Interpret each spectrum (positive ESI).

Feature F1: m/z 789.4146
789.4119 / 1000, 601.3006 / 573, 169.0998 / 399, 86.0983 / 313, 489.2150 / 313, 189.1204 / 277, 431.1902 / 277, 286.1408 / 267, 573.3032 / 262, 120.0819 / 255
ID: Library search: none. Formula: undetermined. Small ions: 120.0819 C8H10N+. Often a marker: 120.0819 (phenylalanine immonium); isomers are possible. tR 239 s.

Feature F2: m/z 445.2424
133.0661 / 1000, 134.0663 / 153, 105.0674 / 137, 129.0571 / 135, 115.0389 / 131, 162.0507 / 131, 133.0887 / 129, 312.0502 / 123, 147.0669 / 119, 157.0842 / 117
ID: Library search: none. Formula: undetermined. Small ions: 115.0389 C5H7O3+. tR 348 s.

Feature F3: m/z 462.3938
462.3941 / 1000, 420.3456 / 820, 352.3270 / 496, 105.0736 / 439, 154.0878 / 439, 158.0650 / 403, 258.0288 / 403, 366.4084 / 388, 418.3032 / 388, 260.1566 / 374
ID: Tentative composition C27H53NNaO3+. This ion alone may not settle the call. Some main peaks are unassigned, so the spectrum may be mixed. tR 630 s.

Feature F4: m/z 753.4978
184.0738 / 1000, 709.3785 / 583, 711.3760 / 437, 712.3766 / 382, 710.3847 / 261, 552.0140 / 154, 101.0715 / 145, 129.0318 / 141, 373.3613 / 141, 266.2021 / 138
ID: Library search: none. Formula: undetermined. Small ions: 101.0715 C4H9N2O+. tR 647 s.

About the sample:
Species named by the depositors: Homo sapiens
Mass spectrometer: maXis
Preparation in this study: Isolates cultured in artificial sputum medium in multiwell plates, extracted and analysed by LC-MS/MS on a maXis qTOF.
Material: culture
Medium: artificial sputum medium
Study: CF Strains ASM Media
